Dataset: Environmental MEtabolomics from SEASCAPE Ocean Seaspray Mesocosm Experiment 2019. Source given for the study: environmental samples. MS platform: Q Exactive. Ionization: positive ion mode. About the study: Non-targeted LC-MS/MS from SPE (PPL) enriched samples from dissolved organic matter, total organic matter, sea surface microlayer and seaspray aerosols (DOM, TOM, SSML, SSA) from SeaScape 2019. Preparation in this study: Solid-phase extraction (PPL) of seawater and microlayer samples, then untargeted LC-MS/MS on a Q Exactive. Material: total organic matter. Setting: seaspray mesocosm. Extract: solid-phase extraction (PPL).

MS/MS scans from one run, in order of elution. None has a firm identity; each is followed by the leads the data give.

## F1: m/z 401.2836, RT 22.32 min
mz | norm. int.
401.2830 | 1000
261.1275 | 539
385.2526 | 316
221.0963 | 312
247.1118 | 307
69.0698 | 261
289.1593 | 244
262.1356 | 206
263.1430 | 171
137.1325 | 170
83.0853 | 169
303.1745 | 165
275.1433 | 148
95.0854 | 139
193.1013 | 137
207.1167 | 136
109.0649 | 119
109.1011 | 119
Tentative formulas, best first: C29H37O+ (score 0.89, explains 92%). If C29H37O+: fragment formulas: 385.2526 C28H33O+, 303.1745 C22H23O+, 289.1593 C21H21O+, 275.1433 C20H19O+, 263.1430 C19H19O+, 261.1275 C19H17O+, 247.1118 C18H15O+, 221.0963 C16H13O+, 207.1167 C16H15+, 193.1013 C15H13+, 137.1325 C10H17+, 109.1011 C8H13+, 109.0649 C7H9O+, 95.0854 C7H11+, 83.0853 C6H11+, 69.0698 C5H9+.

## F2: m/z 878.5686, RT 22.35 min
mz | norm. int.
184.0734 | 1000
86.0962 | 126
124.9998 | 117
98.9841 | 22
Likely the lipid PC 44:12 (C52H80NO8P, [M+H]+). (p = 0.87).
Peak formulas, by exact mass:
- m/z 184.0734 C5H15NO4P+
- m/z 124.9998 C2H6O4P+
- m/z 86.0962 C5H12N+

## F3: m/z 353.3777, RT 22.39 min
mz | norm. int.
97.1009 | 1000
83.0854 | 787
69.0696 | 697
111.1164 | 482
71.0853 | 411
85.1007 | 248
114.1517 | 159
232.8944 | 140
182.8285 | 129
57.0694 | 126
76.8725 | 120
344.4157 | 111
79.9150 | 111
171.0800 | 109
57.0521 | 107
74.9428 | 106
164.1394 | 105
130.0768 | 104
Tentatively the lipid FOH 24:1 (C24H48O, [M+H]+). (p = 0.54).
Peak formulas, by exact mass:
- m/z 111.1164 C8H15+
- m/z 97.1009 C7H13+
- m/z 85.1007 C6H13+
- m/z 83.0854 C6H11+
- m/z 71.0853 C5H11+
- m/z 69.0696 C5H9+
- m/z 57.0694 C4H9+

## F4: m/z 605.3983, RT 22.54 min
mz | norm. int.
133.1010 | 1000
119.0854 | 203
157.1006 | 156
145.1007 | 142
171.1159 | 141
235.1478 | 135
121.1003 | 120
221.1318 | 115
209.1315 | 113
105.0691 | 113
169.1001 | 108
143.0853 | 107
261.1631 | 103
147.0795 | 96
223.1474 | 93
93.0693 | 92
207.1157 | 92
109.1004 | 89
Ion formula probably C42H53O3+. (p = 0.77).
Peak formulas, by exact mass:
- m/z 261.1631 C20H21+
- m/z 235.1478 C18H19+
- m/z 223.1474 C17H19+
- m/z 221.1318 C17H17+
- m/z 209.1315 C16H17+
- m/z 171.1159 C13H15+
- m/z 157.1006 C12H13+
- m/z 147.0795 C10H11O+
- m/z 145.1007 C11H13+
- m/z 143.0853 C11H11+
- m/z 133.1010 C10H13+
- m/z 121.1003 C9H13+
- m/z 119.0854 C9H11+
- m/z 109.1004 C8H13+
- m/z 105.0691 C8H9+
- m/z 93.0693 C7H9+

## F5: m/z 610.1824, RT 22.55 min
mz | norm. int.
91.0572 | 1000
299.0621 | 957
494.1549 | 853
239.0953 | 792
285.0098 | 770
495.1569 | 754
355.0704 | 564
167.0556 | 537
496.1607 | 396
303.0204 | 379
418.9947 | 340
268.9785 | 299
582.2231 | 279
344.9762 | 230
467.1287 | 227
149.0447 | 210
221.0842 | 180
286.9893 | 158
Reads as siloxane background ion. This scan alone may not settle the call. (p = 0.89)

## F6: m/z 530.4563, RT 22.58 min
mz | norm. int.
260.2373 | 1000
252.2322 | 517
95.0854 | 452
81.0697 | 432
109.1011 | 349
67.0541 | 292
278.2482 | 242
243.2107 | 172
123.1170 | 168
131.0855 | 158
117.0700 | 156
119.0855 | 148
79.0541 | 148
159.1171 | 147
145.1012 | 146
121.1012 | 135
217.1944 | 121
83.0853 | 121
Ion C34H60NO3+, likely [M+H]+ of C34H59NO3; structure open. (p = 0.82).
Peak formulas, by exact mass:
- m/z 278.2482 C18H32NO+
- m/z 260.2373 C18H30N+
- m/z 252.2322 C16H30NO+
- m/z 243.2107 C18H27+
- m/z 217.1944 C16H25+
- m/z 159.1171 C12H15+
- m/z 145.1012 C11H13+
- m/z 131.0855 C10H11+
- m/z 123.1170 C9H15+
- m/z 121.1012 C9H13+
- m/z 119.0855 C9H11+
- m/z 117.0700 C9H9+
- m/z 109.1011 C8H13+
- m/z 95.0854 C7H11+
- m/z 83.0853 C6H11+
- m/z 81.0697 C6H9+
- m/z 79.0541 C6H7+
- m/z 67.0541 C5H7+

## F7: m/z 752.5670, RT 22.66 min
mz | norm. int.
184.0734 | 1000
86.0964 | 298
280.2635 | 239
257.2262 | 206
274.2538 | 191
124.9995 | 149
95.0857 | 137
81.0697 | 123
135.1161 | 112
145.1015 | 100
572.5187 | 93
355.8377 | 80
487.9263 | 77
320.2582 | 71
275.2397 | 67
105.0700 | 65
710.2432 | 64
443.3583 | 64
By mass alone: 145.1015 C11H13+, 105.0700 C8H9+, 95.0857 C7H11+, 86.0964 C5H12N+, 81.0697 C6H9+.

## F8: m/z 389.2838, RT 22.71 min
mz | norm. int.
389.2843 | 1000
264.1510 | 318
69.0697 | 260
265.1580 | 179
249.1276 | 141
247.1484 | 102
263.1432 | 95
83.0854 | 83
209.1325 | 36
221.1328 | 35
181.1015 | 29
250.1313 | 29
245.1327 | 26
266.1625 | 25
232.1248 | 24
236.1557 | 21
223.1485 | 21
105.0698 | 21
Tentative formulas, best first: C28H37O+ (score 0.88, explains 93%). If C28H37O+: fragments: 265.1580 C19H21O+, 263.1432 C19H19O+, 249.1276 C18H17O+, 247.1484 C19H19+, 245.1327 C19H17+, 223.1485 C17H19+, 221.1328 C17H17+, 209.1325 C16H17+, 181.1015 C14H13+, 105.0698 C8H9+, 83.0854 C6H11+, 69.0697 C5H9+.
